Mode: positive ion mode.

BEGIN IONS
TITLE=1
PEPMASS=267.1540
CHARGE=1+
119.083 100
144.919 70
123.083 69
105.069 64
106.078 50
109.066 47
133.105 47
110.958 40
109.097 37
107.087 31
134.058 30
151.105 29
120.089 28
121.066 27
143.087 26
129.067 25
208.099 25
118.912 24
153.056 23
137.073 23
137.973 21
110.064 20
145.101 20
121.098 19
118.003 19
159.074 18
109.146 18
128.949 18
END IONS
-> By mass alone: 145.101 C11H13+, 105.069 C8H9+. RT 1360 s.

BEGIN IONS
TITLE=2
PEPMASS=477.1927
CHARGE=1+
283.115 100
311.147 27
284.128 22
312.152 18 C18H22N3S+
255.123 17
299.114 17
418.155 13 C19H24N5O4S+
206.976 12
267.113 12
392.123 9
331.097 9 C14H15N6O2S+
202.055 9
282.112 9
145.076 8 C9H9N2+
392.157 8
283.241 7
299.172 7 C13H23N4O4+
176.008 7
126.012 6 C4H4N3S+
126.060 6
119.090 6 C6H15S+
245.121 6 C12H21O3S+
285.096 6 C6H17N6O5S+
254.074 5 C14H12N3S+
216.816 5
313.163 5
287.145 5
166.011 5
END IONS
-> Ion C21H29N6O5S+, likely [M+H]+ of C21H28N6O5S; structure open. Estimated probability 0.77. RT 1361 s.
Candidates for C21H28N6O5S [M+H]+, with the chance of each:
CCCc1nc(C)c2c(=O)[nH]c(-c3cc(S(=O)(=O)NCCNC(C)=O)ccc3OCC)nn12 (in silico): 8%
CCOc1ccc(S(=O)(=O)N2CC[N+]([O-])(CC)CC2)cc1-c1nn2c(C)nc(C)c2c(=O)[nH]1 (in silico): 4%
none of these: 88%

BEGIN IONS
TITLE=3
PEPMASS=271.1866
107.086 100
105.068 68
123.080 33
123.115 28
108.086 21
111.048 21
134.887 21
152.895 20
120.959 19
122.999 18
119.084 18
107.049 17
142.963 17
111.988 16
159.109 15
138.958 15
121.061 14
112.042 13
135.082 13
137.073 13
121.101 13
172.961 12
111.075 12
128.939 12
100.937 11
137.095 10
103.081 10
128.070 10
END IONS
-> Unassigned. RT 1362 s.

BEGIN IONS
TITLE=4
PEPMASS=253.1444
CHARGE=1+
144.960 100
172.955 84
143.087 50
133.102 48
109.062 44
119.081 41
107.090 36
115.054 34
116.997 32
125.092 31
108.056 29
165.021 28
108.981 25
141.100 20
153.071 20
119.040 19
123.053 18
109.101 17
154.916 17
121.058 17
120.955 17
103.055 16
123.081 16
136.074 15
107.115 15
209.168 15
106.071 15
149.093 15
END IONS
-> Tentative composition C14H21O4+. This spectrum alone may not be enough to confirm it. Some main peaks are unassigned, so the spectrum may be mixed. RT 1363 s.

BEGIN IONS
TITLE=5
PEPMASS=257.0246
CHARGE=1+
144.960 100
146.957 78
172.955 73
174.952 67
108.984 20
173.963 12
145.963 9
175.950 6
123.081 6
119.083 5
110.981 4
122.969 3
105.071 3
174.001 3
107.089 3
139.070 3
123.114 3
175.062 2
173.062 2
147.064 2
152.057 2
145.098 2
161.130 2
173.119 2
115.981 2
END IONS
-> Reads as inorganic or metal-containing ion. Estimated probability 0.80. RT 1364 s.

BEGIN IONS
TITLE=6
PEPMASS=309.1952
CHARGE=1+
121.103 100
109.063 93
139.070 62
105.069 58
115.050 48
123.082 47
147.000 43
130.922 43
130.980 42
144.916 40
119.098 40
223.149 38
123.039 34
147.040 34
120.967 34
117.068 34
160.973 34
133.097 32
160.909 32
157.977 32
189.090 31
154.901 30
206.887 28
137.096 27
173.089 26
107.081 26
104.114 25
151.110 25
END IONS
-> By mass alone: 133.097 C5H13N2O2+. RT 1366 s.

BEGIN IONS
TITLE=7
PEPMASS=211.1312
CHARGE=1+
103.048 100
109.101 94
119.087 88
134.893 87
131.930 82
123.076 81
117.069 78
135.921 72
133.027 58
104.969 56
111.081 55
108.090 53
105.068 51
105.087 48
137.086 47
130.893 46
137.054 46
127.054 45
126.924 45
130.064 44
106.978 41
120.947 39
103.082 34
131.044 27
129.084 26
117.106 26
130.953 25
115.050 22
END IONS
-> By mass alone: 111.081 C7H11O+, 109.101 C8H13+. RT 1367 s.

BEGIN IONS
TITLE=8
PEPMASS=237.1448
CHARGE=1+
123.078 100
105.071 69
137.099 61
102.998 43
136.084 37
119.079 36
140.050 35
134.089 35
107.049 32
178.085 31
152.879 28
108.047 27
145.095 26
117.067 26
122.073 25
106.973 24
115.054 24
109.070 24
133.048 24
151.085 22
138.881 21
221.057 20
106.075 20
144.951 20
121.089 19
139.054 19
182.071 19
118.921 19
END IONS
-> No confident match or formula. RT 1370 s.

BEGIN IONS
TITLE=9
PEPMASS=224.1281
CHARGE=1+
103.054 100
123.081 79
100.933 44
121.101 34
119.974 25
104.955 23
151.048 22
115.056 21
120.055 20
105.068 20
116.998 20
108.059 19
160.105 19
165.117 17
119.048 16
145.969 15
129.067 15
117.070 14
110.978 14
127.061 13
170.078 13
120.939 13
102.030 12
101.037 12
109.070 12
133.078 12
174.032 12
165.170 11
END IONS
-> Composition C12H18NO3+; not identified further. Some main peaks are unassigned, so the spectrum may be mixed. RT 1373 s.

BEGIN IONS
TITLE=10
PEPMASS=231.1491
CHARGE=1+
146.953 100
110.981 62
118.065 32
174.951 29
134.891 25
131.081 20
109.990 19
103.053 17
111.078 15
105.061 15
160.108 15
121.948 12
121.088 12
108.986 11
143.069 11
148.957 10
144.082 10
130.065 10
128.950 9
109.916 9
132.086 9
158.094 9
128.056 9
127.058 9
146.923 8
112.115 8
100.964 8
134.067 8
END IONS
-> By mass alone: 144.082 C10H10N+, 130.065 C9H8N+, 118.065 C8H8N+. RT 1374 s.

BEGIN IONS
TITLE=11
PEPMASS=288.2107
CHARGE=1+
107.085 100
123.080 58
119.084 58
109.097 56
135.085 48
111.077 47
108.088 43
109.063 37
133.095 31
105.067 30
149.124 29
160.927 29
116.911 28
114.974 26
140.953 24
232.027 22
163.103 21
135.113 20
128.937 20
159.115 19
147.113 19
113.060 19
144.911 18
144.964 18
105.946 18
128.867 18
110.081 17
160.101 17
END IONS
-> No annotation. RT 1375 s.

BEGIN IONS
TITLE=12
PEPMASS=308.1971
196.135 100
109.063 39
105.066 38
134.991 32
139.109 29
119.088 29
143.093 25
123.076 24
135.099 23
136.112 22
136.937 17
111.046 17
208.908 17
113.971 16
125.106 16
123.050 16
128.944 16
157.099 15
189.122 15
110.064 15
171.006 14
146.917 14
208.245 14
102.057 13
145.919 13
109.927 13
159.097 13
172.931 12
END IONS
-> By mass alone: 136.112 C9H14N+, 105.066 C3H9N2O2+. RT 1379 s.

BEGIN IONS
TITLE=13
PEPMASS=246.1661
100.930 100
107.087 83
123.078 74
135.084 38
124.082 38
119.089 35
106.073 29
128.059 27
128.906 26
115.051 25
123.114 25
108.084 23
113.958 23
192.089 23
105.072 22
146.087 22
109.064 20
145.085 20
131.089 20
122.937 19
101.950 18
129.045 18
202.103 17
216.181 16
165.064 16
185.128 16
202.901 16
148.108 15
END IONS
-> Unassigned. RT 1381 s.

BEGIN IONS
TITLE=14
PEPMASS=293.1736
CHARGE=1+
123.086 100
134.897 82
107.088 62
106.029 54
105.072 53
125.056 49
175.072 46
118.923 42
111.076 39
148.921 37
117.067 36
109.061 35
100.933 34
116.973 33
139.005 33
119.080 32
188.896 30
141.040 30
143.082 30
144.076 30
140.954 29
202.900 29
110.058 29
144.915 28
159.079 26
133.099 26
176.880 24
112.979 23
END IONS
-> Tentative composition C17H25O4+. A better scan would help confirm this. Some main peaks are unassigned, so the spectrum may be mixed. RT 1383 s.

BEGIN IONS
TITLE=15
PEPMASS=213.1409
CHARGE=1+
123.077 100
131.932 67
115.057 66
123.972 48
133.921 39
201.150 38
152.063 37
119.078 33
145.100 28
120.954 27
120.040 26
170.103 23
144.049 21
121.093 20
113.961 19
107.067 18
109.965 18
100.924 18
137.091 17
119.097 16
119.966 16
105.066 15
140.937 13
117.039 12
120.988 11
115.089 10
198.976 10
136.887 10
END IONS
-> Not annotated. RT 1385 s.

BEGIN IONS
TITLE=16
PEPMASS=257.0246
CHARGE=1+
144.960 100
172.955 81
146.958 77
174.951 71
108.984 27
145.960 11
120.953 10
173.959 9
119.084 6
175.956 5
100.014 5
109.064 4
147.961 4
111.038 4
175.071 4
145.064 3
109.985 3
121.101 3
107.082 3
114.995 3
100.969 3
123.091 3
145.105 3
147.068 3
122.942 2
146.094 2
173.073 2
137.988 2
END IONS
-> Reads as inorganic or metal-containing ion. Estimated probability 0.80. RT 1391 s.

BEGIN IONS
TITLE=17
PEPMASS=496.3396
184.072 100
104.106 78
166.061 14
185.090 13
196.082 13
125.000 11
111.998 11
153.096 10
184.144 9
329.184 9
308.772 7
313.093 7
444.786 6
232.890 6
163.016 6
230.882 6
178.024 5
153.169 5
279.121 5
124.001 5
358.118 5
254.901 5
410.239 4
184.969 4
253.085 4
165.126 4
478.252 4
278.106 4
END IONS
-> Composition C24H51NO7P+; not identified further. RT 1392 s.

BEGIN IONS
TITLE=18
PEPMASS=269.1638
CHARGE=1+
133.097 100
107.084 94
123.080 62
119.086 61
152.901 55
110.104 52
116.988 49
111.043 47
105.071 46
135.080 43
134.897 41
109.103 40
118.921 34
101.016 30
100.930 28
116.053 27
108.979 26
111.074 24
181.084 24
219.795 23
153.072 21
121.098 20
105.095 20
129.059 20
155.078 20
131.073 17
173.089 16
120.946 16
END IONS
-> By mass alone: 133.097 C5H13N2O2+, 119.086 C9H11+. RT 1393 s.

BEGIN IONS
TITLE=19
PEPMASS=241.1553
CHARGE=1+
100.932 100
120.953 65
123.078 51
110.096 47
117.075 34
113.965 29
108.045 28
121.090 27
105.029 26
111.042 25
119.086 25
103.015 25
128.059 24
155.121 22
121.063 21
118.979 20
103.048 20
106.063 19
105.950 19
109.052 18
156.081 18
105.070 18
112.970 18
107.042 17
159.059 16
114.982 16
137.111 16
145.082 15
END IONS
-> Tentative composition C12H21N2O3+. A better scan would help confirm this. Some main peaks are unassigned, so the spectrum may be mixed. RT 1397 s.

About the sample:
Listed for the study as a whole: rat, mouse
MS platform: 6530 QTOF/MS
Preparation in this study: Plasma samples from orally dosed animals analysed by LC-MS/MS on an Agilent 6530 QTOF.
Material: plasma
Project: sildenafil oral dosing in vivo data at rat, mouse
